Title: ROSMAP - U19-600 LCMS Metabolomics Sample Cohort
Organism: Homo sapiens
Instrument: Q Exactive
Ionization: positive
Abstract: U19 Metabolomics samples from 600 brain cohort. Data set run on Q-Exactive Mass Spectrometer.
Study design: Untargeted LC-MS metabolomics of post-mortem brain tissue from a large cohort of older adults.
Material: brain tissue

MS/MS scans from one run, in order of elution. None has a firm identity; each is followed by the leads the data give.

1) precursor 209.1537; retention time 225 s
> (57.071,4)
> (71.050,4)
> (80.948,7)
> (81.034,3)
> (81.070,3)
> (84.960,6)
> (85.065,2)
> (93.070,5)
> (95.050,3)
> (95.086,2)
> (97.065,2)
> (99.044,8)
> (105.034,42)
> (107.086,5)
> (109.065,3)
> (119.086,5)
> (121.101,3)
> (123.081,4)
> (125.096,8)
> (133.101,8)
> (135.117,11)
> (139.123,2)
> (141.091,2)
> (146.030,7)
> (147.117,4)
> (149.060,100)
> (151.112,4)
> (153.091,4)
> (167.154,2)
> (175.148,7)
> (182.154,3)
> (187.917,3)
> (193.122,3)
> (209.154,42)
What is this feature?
Best ion formula, uncertain: C13H21O2+. Much of the strong signal is not assigned to this ion.

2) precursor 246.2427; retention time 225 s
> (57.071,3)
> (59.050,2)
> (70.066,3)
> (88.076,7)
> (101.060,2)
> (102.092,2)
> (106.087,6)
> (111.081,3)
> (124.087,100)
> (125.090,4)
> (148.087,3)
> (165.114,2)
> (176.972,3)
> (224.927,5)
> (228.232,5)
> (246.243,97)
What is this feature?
Composition C14H32NO2+; not identified further.

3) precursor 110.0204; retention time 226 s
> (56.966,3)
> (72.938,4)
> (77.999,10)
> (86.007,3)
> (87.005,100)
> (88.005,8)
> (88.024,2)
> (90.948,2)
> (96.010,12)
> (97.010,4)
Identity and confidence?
Reads as magnesium adduct ion (MgC2H4N3O+). This scan alone may not settle the call.

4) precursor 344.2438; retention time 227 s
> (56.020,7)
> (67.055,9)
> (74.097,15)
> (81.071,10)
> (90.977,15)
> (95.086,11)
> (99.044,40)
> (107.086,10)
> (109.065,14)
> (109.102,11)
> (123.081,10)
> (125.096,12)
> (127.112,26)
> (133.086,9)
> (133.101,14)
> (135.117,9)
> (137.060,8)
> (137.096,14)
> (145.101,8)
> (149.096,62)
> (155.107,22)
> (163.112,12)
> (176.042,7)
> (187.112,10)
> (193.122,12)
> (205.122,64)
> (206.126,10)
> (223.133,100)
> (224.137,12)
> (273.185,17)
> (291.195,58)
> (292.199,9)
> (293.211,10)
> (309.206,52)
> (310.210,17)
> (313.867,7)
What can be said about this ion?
C18H34NO5+; most likely C18H30O5 as [M+NH4]+. No structure assigned.
Peak assignments: 67.055 C5H7+ | 81.071 C6H9+ | 95.086 C7H11+ | 99.044 C5H7O2+ | 107.086 C8H11+ | 109.065 C7H9O+ | 109.102 C8H13+ | 123.081 C8H11O+ | 125.096 C8H13O+ | 127.112 C8H15O+ | 133.101 C10H13+ | 135.117 C10H15+ | 137.060 C8H9O2+ | 137.096 C9H13O+ | 145.101 C11H13+ (C7H21NO5 lost) | 149.096 C10H13O+ (C8H21NO4 lost) | 155.107 C9H15O2+ (C9H19NO3 lost) | 163.112 C11H15O+ (C7H19NO4 lost) | 187.112 C13H15O+ (C5H19NO4 lost) | 273.185 C18H25O2+ (H9NO3 lost) | 291.195 C18H27O3+ (2 H2O + NH3 lost) | 309.206 C18H29O4+ (H2O + NH3 lost)

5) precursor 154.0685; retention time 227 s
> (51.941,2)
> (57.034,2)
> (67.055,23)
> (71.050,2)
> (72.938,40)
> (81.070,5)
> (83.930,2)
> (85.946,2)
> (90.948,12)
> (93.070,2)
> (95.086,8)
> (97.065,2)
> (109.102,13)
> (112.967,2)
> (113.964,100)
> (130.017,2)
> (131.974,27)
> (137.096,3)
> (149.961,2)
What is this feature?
Low-mass fragments fit 95.086 C7H11+, 81.070 C6H9+.

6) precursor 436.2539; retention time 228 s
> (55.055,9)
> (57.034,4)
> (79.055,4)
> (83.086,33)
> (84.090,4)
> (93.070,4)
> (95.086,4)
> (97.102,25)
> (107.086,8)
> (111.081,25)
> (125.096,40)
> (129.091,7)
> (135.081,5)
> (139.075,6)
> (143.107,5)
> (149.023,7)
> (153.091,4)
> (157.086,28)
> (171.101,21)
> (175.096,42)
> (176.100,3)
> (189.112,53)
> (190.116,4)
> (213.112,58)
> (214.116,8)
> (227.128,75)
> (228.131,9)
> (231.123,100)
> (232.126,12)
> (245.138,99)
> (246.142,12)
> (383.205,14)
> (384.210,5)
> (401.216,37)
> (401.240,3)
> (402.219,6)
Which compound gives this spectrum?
Best ion formula, uncertain: C20H38NO9+.
Peak assignments: 55.055 C4H7+ | 57.034 C3H5O+ | 83.086 C6H11+ | 95.086 C7H11+ | 97.102 C7H13+ | 107.086 C8H11+ | 111.081 C7H11O+ | 125.096 C8H13O+ | 129.091 C7H13O2+ | 135.081 C9H11O+ | 139.075 C8H11O2+ | 143.107 C8H15O2+ | 149.023 C8H5O3+ | 153.091 C9H13O2+ | 157.086 C8H13O3+ | 171.101 C9H15O3+ | 175.096 C8H15O4+ | 189.112 C9H17O4+ | 213.112 C11H17O4+ | 227.128 C12H19O4+ | 231.123 C11H19O5+ | 245.138 C12H21O5+ (C8H17NO4 lost)

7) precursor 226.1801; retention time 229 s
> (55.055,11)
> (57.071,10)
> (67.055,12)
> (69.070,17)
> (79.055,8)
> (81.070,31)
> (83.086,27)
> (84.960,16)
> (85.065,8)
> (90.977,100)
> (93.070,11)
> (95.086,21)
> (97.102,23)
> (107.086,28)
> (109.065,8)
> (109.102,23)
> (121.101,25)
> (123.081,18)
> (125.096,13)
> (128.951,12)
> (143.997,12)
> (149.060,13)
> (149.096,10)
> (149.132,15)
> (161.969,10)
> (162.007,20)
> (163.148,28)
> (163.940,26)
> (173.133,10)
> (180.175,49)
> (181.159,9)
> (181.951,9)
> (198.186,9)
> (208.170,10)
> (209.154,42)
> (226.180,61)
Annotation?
Composition C13H24NO2+; not identified further.
Peak assignments: 55.055 C4H7+ (C9H17NO2 lost) | 57.071 C4H9+ (C9H15NO2 lost) | 67.055 C5H7+ (C8H17NO2 lost) | 69.070 C5H9+ (C8H15NO2 lost) | 79.055 C6H7+ (C7H17NO2 lost) | 81.070 C6H9+ (C7H15NO2 lost) | 83.086 C6H11+ (C7H13NO2 lost) | 85.065 C5H9O+ (C8H15NO lost) | 93.070 C7H9+ (C6H15NO2 lost) | 95.086 C7H11+ (C6H13NO2 lost) | 97.102 C7H13+ (C6H11NO2 lost) | 107.086 C8H11+ (C5H13NO2 lost) | 109.065 C7H9O+ (C6H15NO lost) | 109.102 C8H13+ (C5H11NO2 lost) | 121.101 C9H13+ (C4H11NO2 lost) | 123.081 C8H11O+ (C5H13NO lost) | 125.096 C8H13O+ (C5H11NO lost) | 149.096 C10H13O+ (C3H11NO lost) | 149.132 C11H17+ (C2H7NO2 lost) | 163.148 C12H19+ (CH5NO2 lost) | 173.133 C13H17+ (2 H2O + NH3 lost) | 180.175 C12H22N+ (CH2O2 lost) | 181.159 C12H21O+ (CH3NO lost) | 198.186 C12H24NO+ (CO lost) | 208.170 C13H22NO+ (H2O lost) | 209.154 C13H21O2+ (NH3 lost) | 226.180 precursor

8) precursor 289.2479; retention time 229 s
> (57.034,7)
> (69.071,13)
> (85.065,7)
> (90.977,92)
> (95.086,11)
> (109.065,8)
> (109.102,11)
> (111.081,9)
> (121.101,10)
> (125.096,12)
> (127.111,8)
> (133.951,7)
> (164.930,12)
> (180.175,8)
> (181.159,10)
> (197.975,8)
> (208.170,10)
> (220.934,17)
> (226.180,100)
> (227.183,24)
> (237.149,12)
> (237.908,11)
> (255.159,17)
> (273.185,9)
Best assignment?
Low-mass fragments fit 85.065 C5H9O+.

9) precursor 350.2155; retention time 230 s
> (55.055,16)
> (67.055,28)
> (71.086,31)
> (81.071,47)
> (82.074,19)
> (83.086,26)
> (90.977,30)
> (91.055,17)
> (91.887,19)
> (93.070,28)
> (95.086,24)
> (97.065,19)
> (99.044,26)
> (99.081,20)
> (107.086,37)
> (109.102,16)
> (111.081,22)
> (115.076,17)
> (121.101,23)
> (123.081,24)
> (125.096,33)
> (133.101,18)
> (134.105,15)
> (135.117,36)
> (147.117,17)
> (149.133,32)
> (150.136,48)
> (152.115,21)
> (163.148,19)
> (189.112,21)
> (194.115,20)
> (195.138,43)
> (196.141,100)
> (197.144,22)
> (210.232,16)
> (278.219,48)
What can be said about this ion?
Best ion formula, uncertain: C20H32NO2S+. This scan alone may not settle the call.
Peak assignments: 55.055 C4H7+ | 67.055 C5H7+ | 71.086 C5H11+ | 81.071 C6H9+ | 83.086 C6H11+ | 91.055 C7H7+ | 93.070 C7H9+ | 95.086 C7H11+ | 97.065 C6H9O+ | 99.044 C5H7O2+ | 99.081 C6H11O+ | 107.086 C8H11+ | 109.102 C8H13+ | 111.081 C7H11O+ | 115.076 C6H11O2+ | 121.101 C9H13+ | 123.081 C8H11O+ | 125.096 C8H13O+ | 133.101 C10H13+ | 135.117 C10H15+ | 147.117 C11H15+ | 149.133 C11H17+ | 163.148 C12H19+ (C8H13NO2S lost) | 195.138 C12H19O2+ (C8H13NS lost)

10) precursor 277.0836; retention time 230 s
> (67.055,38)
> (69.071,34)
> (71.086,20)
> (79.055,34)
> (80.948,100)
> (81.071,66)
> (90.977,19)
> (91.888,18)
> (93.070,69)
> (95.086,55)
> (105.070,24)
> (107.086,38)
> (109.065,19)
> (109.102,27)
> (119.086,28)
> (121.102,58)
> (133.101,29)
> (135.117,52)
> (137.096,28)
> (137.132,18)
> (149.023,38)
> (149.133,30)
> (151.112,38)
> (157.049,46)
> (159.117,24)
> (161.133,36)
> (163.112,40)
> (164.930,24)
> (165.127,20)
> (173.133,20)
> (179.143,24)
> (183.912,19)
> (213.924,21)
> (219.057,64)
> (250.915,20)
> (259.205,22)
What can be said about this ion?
Best ion formula, uncertain: C13H18KO4+. This ion alone may not settle the call.
Peak assignments: 67.055 C5H7+ | 69.071 C5H9+ | 71.086 C5H11+ | 79.055 C6H7+ (C7H11KO4 lost) | 81.071 C6H9+ (C7H9KO4 lost) | 93.070 C7H9+ (C6H9KO4 lost) | 95.086 C7H11+ (C6H7KO4 lost) | 105.070 C8H9+ (C5H9KO4 lost) | 107.086 C8H11+ (C5H7KO4 lost) | 109.065 C7H9O+ (C6H9KO3 lost) | 109.102 C8H13+ (C5H5KO4 lost) | 119.086 C9H11+ (C4H7KO4 lost) | 121.102 C9H13+ (C4H5KO4 lost) | 133.101 C10H13+ (C3H5KO4 lost) | 135.117 C10H15+ (C3H3KO4 lost) | 137.096 C9H13O+ (C4H5KO3 lost) | 137.132 C10H17+ (C3HKO4 lost) | 149.023 C8H5O3+ (C5H13KO lost) | 149.133 C11H17+ (C2HKO4 lost) | 151.112 C10H15O+ (C3H3KO3 lost) | 157.049 C7H9O4+ (C6H9K lost) | 159.117 C12H15+ (CH3KO4 lost) | 163.112 C11H15O+ (C2H3KO3 lost) | 165.127 C11H17O+ (C2HKO3 lost)

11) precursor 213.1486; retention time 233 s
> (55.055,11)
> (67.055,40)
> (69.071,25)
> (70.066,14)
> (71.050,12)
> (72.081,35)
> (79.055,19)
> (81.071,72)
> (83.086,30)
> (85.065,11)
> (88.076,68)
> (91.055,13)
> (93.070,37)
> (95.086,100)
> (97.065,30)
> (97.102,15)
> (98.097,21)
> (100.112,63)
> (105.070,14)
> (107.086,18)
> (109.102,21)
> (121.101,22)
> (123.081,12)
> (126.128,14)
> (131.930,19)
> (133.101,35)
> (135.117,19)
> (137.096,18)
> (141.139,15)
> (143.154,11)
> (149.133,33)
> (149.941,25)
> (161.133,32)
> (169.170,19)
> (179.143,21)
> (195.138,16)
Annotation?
Neutral losses: H2O to 195.138, CH2O2 + H2O to 149.133. Low-mass fragments fit 161.133 C12H17+, 149.133 C11H17+, 143.154 C8H19N2+, 141.139 C8H17N2+, 137.096 C9H13O+, 135.117 C10H15+, 123.081 C8H11O+, 121.101 C9H13+, 109.102 C8H13+, 107.086 C8H11+, 97.102 C7H13+, 97.065 C6H9O+, 95.086 C7H11+, 93.070 C7H9+, 85.065 C5H9O+, 83.086 C6H11+, 81.071 C6H9+, 79.055 C6H7+.

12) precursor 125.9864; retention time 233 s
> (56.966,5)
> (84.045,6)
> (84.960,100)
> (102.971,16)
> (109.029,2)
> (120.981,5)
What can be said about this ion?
Reads as calcium adduct ion (CaC3H4NO2+).

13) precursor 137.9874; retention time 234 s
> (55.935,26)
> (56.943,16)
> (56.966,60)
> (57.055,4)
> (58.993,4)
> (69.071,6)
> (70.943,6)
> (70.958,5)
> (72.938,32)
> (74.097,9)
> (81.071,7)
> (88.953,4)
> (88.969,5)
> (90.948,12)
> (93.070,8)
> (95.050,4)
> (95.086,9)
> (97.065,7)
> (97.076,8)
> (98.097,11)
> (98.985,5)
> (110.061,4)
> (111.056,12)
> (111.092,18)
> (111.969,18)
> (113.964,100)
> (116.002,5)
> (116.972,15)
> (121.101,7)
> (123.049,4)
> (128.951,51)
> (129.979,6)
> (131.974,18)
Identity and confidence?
Reads as inorganic or metal-containing ion.

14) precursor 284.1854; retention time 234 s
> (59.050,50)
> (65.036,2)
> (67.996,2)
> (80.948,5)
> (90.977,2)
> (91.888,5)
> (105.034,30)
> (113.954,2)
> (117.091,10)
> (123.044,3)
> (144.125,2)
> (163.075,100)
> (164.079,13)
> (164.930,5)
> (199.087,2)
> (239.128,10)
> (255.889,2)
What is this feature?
Best ion formula, uncertain: C15H26NO4+. Much of the strong signal is not assigned to this ion.

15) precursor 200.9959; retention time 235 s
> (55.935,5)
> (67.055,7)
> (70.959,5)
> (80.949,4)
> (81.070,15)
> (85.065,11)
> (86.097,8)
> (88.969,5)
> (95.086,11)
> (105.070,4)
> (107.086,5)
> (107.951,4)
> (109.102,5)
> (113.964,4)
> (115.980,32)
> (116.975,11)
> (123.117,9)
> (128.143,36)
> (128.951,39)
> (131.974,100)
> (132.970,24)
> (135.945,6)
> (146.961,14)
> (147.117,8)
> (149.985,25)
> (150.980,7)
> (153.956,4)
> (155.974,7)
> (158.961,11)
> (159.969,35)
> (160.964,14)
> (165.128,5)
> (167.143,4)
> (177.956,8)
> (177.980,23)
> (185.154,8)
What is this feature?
Reads as inorganic or metal-containing ion.

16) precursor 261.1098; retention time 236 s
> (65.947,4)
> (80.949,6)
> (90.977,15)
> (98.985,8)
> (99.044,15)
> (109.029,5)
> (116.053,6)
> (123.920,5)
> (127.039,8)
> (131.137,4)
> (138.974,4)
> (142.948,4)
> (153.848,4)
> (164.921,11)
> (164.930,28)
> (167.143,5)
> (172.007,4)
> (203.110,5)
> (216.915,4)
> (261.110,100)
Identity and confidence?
Composition C13H18NaO4+; not identified further. This ion alone may not settle the call.
